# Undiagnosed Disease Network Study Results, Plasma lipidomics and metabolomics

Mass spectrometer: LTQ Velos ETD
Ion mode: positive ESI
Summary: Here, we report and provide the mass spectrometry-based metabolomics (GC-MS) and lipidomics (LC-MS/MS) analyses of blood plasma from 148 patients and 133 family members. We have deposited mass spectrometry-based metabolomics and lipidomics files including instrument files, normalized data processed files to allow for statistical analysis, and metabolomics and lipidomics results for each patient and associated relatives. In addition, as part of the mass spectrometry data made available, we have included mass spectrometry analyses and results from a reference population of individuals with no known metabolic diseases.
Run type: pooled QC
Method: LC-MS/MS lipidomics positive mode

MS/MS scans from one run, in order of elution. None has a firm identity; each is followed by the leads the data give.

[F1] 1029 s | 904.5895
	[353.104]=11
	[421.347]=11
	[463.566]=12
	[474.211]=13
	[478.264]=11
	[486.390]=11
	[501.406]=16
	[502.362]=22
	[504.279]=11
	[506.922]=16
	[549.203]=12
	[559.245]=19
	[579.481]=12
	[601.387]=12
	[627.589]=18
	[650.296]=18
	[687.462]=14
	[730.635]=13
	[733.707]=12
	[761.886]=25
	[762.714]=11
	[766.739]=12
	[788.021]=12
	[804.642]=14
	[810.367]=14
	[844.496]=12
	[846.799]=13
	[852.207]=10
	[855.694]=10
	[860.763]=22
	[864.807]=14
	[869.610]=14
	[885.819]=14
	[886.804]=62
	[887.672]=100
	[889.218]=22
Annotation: Best ion formula, uncertain: C47H87NO13P+. Much of the strong signal is not assigned to this ion.

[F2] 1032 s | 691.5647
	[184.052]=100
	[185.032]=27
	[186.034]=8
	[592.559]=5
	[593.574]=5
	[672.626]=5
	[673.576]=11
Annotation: Reads as inorganic or metal-containing ion. This scan alone may not settle the call. (p = 0.73)

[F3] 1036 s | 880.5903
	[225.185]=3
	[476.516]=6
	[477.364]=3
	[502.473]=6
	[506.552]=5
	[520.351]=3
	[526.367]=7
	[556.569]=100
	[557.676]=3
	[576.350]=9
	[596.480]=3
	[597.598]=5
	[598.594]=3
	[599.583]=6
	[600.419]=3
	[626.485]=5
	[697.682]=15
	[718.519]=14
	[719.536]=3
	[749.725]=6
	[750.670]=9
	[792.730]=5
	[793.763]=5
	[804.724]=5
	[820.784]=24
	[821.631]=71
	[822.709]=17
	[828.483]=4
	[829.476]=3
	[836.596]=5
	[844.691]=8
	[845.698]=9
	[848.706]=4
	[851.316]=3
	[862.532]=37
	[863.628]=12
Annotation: A weak lead: PI 36:2, C45H83O13P, [M+NH4]+.

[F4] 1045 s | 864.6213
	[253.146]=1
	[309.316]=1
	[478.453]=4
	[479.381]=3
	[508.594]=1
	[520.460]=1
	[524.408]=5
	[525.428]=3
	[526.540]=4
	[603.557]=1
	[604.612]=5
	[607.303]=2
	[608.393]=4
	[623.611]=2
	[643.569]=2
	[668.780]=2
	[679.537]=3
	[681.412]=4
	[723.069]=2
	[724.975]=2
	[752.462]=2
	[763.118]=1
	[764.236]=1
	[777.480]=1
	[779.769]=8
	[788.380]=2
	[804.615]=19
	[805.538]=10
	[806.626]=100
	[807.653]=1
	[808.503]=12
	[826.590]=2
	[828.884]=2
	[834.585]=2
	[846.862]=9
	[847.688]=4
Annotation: Best ion formula, uncertain: C46H90NO11S+.

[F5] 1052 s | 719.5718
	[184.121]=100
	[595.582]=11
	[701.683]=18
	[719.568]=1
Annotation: A weak lead: SM 34:1;O3, C39H79N2O7P, [M+H]+. This scan alone may not settle the call. (p = 0.69)

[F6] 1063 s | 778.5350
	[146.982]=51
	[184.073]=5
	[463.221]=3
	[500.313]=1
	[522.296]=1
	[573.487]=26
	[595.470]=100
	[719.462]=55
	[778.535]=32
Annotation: Best ion formula, uncertain: C42H78NNaO8P+. Likely class: Glycerophospholipids. (p = 0.51).
Annotated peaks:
  146.982: C2H5NaO4P+
  719.462: C39H69NaO8P+
  778.535: precursor

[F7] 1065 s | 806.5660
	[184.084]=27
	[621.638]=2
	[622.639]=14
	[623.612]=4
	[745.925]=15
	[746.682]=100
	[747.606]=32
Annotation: Best ion formula, uncertain: C46H81NO8P+. This scan alone may not settle the call. Much of the strong signal is not assigned to this ion.

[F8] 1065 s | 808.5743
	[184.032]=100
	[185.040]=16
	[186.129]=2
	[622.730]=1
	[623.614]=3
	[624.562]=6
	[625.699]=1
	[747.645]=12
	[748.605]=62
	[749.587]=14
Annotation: Best ion formula, uncertain: C46H81NO8P+. What was isolated is the M+2 isotope of that ion.

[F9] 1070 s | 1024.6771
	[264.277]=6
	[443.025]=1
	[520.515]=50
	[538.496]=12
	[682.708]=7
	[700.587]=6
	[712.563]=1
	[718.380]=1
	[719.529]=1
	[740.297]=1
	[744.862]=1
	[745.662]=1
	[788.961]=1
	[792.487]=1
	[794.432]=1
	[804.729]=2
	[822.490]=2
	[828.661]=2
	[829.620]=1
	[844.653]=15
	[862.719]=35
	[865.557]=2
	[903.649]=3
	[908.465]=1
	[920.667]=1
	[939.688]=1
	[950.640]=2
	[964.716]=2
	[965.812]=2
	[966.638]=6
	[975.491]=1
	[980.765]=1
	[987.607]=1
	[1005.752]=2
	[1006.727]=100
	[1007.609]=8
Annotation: Best ion formula, uncertain: C52H98NO18+. Much of the strong signal is not assigned to this ion.

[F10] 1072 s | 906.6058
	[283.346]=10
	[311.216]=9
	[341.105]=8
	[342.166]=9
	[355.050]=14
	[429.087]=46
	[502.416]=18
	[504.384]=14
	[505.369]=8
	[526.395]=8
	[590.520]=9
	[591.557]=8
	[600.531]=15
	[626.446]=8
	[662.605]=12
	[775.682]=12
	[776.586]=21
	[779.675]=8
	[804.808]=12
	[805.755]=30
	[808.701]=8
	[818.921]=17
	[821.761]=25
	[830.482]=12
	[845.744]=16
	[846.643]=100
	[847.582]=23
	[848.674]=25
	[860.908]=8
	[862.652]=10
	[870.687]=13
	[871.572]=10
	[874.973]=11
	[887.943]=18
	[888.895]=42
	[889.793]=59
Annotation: Best ion formula, uncertain: C47H89NO13P+. This ion alone may not settle the call. Much of the strong signal is not assigned to this ion.

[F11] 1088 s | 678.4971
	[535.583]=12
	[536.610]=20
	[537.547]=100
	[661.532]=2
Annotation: Likely the lipid PE 31:1 (C36H70NO8P, [M+H]+). What was isolated is the M+2 isotope of that ion. (p = 0.84)

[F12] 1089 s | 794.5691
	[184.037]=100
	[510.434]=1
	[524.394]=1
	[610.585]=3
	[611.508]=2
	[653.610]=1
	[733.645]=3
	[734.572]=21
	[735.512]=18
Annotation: C45H81NO8P+; most likely C45H80NO8P as [M+H]+. No structure assigned. Likely class: Glycerophospholipids. This scan alone may not settle the call. (p = 0.76).
Annotated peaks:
  184.037: C4H11NO5P+

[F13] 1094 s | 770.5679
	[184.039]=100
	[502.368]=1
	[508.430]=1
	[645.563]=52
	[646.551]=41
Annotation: C43H81NO8P+; most likely C43H80NO8P as [M+H]+. No structure assigned. Likely class: Glycerophospholipids. (p = 0.86).
Annotated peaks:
  184.039: C11H6NO2+
  646.551: C37H77NO5P+

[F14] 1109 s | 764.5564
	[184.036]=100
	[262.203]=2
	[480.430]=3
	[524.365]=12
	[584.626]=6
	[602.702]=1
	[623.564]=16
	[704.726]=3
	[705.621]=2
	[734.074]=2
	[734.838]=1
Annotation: A weak lead: PC O-36:6, C44H78NO7P, [M+H]+. (p = 0.61).
Annotated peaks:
  184.036: C4H11NO5P+
  623.564: C42H73NO2+•

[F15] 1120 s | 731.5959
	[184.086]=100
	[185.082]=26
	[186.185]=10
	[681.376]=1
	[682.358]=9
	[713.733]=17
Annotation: A weak lead: SM 36:2;O2, C41H81N2O6P, [M+H]+. What was isolated is the M+2 isotope of that ion. (p = 0.63)

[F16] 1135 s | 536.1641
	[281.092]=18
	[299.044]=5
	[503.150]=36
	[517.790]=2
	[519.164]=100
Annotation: Reads as siloxane background ion. This scan alone may not settle the call. (p = 0.93)
